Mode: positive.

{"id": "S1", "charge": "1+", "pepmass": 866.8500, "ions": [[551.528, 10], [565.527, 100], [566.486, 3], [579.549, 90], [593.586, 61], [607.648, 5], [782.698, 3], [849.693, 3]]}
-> Tentative composition C55H112NO5+. Some main peaks are unassigned, so the spectrum may be mixed. It comes off at 72.5 min.

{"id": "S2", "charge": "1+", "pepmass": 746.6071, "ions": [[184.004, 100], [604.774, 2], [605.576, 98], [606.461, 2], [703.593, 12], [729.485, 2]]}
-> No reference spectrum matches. Candidate ion formulas, none certain: C42H85NO7P+ 0.13. It comes off at 75.8 min.

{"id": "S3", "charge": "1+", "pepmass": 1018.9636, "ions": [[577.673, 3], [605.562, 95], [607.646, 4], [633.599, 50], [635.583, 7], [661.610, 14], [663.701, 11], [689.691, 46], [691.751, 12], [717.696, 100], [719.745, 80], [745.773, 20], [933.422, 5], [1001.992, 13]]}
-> Tentative composition C65H128NO6+. Estimated probability 0.62. It comes off at 76.2 min.
Assigned peaks: 661.610 C43H81O4+; 663.701 C45H91O2+; 745.773 C51H101O2+

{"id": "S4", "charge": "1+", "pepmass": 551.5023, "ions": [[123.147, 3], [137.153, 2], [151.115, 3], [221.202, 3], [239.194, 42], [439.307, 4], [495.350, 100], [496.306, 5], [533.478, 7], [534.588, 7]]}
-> Tentative composition C35H67O4+. This scan alone may not settle the call. It comes off at 77.4 min.

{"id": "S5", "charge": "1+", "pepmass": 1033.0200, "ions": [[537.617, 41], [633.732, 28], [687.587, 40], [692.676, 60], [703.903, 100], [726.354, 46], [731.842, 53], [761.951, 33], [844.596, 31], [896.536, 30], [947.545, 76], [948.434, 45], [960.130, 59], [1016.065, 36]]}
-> Tentative composition C67H132NO5+. The selected precursor is its M+2 isotope peak. It comes off at 77.5 min.

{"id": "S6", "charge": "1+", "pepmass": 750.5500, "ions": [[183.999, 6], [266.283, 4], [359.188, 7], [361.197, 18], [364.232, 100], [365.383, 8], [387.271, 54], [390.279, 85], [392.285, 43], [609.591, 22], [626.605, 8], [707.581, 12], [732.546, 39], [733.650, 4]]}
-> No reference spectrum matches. Candidate ion formulas, none certain: C40H82NO7P2+ 0.22. Neutral losses: H2O to 732.546. It comes off at 80.7 min.

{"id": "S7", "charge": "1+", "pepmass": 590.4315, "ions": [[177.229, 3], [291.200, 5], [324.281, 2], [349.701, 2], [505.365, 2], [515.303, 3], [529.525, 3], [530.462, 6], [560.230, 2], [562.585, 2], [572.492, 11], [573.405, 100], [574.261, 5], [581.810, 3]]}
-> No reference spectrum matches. Candidate ion formulas, none certain: C35H61NO4P+ 0.08. Neutral losses: NH3 to 573.405. It comes off at 83.0 min.

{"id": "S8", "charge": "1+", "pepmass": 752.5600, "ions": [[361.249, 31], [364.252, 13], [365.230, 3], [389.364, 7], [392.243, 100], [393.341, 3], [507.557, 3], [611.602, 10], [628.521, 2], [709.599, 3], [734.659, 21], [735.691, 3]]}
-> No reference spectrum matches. Candidate ion formulas, none certain: C41H79NNaO9+ 0.12. It comes off at 83.9 min.

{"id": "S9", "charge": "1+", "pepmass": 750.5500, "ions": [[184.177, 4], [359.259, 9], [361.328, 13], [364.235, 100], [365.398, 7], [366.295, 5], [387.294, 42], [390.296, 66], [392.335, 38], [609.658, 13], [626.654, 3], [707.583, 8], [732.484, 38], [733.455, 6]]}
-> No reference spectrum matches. Candidate ion formulas, none certain: C43H76NO9+ 0.21. It comes off at 84.9 min.

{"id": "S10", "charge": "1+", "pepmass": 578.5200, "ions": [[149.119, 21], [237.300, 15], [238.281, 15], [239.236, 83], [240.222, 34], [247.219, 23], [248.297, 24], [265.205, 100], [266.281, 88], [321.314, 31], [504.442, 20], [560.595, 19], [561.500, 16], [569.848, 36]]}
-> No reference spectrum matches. Candidate ion formulas, none certain: C35H68N3O3+ 0.11. Neutral losses: NH3 to 561.500. It comes off at 85.8 min.

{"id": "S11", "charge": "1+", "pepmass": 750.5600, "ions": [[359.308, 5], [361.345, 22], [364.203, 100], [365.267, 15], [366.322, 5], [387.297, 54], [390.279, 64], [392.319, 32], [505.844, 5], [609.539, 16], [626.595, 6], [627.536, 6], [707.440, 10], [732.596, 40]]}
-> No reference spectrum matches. Candidate ion formulas, none certain: C40H81NO9P+ 0.20. Neutral losses: C2H8NO4P to 609.539. It comes off at 87.1 min.

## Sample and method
Source: Homo sapiens
MS platform: LTQ Orbitrap Velos
Preparation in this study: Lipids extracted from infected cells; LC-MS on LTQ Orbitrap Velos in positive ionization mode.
Sample: dose: MOI 5; treatment: mock infection; time: 60 h post-infection; material: cells; strain: 2B4; method: lipidomics, positive ionization, LTQ Orbitrap Velos
Project: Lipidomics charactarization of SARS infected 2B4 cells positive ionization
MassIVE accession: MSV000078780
